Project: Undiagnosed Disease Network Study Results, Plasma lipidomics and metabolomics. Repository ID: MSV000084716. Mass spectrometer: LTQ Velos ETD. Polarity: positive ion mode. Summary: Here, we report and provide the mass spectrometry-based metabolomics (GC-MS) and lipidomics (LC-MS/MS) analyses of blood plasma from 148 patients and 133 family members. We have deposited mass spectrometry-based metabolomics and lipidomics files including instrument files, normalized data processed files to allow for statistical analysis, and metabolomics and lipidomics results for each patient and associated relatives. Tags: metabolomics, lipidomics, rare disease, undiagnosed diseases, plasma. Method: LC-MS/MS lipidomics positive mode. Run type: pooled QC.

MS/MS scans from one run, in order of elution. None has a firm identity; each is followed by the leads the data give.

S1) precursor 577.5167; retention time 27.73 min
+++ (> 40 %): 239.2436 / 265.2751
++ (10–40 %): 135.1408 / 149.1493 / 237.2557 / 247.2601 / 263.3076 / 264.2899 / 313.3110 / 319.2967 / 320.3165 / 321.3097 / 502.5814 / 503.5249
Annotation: Composition C37H69O4+; not identified further. This scan alone may not settle the call.

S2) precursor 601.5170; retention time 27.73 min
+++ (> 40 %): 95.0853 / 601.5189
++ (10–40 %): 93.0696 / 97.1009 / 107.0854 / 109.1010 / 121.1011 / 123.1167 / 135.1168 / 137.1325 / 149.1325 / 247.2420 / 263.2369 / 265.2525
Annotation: Best ion formula, uncertain: C39H69O4+.
Peak assignments: 601.5189 precursor; 265.2525 C18H33O+; 263.2369 C18H31O+; 247.2420 C18H31+; 149.1325 C11H17+; 137.1325 C10H17+; 135.1168 C10H15+; 123.1167 C9H15+; 121.1011 C9H13+; 109.1010 C8H13+; 107.0854 C8H11+; 97.1009 C7H13+; 95.0853 C7H11+; 93.0696 C7H9+

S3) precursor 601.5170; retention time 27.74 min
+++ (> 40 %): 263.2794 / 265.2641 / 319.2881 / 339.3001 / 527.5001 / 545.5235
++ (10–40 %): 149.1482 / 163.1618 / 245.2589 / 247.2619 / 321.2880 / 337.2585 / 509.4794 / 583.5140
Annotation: Best ion formula, uncertain: C39H69O4+. This scan alone may not settle the call.

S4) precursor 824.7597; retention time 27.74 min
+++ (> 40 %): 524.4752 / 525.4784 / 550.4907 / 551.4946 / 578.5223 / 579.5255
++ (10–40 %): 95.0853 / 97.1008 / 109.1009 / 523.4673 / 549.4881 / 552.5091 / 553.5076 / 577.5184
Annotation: Best ion formula, uncertain: C51H100NO6+. The selected precursor is its M+2 isotope peak.

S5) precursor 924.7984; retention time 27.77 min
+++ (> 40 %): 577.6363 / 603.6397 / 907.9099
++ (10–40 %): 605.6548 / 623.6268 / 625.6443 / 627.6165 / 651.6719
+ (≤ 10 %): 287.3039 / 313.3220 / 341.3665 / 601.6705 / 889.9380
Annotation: Best ion formula, uncertain: C59H106NO6+.

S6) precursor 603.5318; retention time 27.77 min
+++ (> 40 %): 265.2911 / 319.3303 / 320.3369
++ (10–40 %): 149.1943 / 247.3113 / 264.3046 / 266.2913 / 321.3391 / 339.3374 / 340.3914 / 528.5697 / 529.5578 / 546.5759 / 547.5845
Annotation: Composition C39H71O4+; not identified further. This scan alone may not settle the call.

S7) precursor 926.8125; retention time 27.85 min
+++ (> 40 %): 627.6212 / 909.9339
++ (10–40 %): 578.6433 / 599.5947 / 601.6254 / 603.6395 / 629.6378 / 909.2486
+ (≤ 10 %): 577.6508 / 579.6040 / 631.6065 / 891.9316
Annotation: Composition C59H108NO6+; not identified further. This scan alone may not settle the call.

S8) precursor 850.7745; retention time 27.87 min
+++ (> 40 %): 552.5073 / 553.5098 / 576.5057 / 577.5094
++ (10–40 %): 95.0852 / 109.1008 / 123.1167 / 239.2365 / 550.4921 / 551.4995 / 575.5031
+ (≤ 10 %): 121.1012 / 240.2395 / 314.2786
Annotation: Composition C53H102NO6+; not identified further. The selected precursor is its M+2 isotope peak.

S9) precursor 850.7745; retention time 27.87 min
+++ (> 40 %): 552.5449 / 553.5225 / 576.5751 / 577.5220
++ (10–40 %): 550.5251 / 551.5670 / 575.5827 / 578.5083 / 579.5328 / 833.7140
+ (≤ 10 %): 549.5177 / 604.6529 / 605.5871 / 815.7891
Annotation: Composition C53H102NO6+; not identified further. The selected precursor is its M+2 isotope peak.

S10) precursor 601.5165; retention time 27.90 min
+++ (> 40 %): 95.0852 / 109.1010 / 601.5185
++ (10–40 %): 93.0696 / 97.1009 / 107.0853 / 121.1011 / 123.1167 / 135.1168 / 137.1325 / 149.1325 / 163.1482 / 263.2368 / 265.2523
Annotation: C39H69O4+; most likely C39H70O5 as [M+H-H2O]+. No structure assigned.
Peak assignments: 601.5185 precursor; 265.2523 C18H33O+; 263.2368 C18H31O+; 163.1482 C12H19+; 149.1325 C11H17+; 137.1325 C10H17+; 135.1168 C10H15+; 123.1167 C9H15+; 121.1011 C9H13+; 109.1010 C8H13+; 107.0853 C8H11+; 97.1009 C7H13+; 95.0852 C7H11+; 93.0696 C7H9+

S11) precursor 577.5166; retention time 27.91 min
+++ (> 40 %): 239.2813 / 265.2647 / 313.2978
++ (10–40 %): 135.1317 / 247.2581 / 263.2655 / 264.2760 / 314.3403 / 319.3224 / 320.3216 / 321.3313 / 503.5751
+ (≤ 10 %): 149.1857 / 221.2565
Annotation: Composition C37H69O4+; not identified further. This scan alone may not settle the call.

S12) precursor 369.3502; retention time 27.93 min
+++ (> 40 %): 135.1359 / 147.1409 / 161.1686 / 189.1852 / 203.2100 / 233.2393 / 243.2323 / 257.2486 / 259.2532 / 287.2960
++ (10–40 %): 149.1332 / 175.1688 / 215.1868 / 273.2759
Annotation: Best ion formula, uncertain: C27H45+. This scan alone may not settle the call. Some main peaks are unassigned, so the spectrum may be mixed.

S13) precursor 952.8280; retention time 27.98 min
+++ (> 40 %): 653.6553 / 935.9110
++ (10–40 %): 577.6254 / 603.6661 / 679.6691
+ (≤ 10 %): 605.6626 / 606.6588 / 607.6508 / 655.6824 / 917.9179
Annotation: Composition C61H110NO6+; not identified further. This scan alone may not settle the call. Some main peaks are unassigned, so the spectrum may be mixed.

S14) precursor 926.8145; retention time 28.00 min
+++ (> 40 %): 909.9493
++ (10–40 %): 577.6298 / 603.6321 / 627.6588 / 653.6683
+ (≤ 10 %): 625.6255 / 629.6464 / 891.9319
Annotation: Composition C59H108NO6+; not identified further. This scan alone may not settle the call.

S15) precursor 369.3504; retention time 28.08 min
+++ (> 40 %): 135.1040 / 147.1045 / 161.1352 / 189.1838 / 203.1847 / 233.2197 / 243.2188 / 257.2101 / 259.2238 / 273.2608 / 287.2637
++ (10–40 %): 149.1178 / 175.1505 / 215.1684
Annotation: Best ion formula, uncertain: C27H45+. This scan alone may not settle the call. Some main peaks are unassigned, so the spectrum may be mixed.

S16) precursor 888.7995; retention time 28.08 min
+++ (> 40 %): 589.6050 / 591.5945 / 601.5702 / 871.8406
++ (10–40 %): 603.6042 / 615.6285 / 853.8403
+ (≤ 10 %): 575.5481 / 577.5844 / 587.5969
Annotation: Best ion formula, uncertain: C56H106NO6+.

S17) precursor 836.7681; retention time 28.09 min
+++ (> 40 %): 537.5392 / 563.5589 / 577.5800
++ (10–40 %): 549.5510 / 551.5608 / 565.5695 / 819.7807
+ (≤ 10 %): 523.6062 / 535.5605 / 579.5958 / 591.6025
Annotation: Best ion formula, uncertain: C52H102NO6+. This scan alone may not settle the call.

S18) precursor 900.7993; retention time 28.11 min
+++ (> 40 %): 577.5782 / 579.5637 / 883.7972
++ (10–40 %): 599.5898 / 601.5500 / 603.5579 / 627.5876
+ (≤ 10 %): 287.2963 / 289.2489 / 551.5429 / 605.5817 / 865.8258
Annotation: Best ion formula, uncertain: C57H106NO6+.
Peak assignments: 883.7972 C57H105NO5+•; 603.5579 C39H73NO3+•

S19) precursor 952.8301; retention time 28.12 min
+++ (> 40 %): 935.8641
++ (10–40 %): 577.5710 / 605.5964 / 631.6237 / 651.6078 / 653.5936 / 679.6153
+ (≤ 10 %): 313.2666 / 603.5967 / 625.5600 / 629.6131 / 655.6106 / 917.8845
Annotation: Best ion formula, uncertain: C61H110NO6+.

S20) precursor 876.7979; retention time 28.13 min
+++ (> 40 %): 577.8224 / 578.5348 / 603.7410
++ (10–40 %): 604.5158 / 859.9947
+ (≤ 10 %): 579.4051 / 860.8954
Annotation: Composition C55H106NO6+; not identified further. This scan alone may not settle the call. Some main peaks are unassigned, so the spectrum may be mixed.

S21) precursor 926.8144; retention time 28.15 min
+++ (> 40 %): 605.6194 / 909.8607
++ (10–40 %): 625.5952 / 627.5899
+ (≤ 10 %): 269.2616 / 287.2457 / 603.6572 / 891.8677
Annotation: Best ion formula, uncertain: C59H108NO6+.

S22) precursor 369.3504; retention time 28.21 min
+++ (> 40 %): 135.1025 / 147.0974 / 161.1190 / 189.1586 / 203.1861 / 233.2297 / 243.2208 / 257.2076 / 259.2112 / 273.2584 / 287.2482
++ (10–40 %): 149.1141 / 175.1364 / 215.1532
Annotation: Best ion formula, uncertain: C27H45+. This scan alone may not settle the call. Some main peaks are unassigned, so the spectrum may be mixed.

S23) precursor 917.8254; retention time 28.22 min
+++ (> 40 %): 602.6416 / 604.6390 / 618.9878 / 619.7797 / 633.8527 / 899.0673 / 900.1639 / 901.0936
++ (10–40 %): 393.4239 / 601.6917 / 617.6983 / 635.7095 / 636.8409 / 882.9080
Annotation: Best ion formula, uncertain: C57H109N2O6+. This ion alone may not settle the call.

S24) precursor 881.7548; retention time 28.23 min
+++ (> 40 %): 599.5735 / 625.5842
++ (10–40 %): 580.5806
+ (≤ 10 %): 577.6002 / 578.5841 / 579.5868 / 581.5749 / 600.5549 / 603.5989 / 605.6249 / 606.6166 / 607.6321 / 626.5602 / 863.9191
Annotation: C55H102NaO6+; most likely C55H102O6 as [M+Na]+. No structure assigned. This scan alone may not settle the call.
Peak assignments: 605.6249 C41H81O2+; 579.5868 C42H75+

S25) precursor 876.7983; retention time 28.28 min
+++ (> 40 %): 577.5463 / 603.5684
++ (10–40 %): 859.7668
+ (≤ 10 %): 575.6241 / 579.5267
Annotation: Composition C55H106NO6+; not identified further. This scan alone may not settle the call.

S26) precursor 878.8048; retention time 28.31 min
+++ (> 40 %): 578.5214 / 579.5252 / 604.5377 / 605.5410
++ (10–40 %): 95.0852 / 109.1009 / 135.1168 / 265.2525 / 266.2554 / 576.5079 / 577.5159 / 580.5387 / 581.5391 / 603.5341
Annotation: Best ion formula, uncertain: C55H106NO6+. The selected precursor is its M+2 isotope peak.

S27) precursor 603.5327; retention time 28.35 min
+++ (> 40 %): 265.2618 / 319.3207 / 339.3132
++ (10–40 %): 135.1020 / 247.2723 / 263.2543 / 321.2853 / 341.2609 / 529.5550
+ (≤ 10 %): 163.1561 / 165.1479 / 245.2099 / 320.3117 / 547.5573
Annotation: Best ion formula, uncertain: C39H71O4+. This scan alone may not settle the call.

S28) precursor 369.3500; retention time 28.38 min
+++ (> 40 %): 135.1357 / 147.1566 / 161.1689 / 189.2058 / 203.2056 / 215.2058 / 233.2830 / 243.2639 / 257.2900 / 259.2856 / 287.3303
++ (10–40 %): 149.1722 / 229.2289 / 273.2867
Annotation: Composition C27H45+; not identified further. This scan alone may not settle the call. Some main peaks are unassigned, so the spectrum may be mixed.

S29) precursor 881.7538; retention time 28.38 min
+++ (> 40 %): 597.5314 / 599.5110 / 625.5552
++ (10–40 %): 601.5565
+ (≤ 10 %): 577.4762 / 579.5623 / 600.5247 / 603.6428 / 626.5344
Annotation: Composition C55H102NaO6+; not identified further. This scan alone may not settle the call.
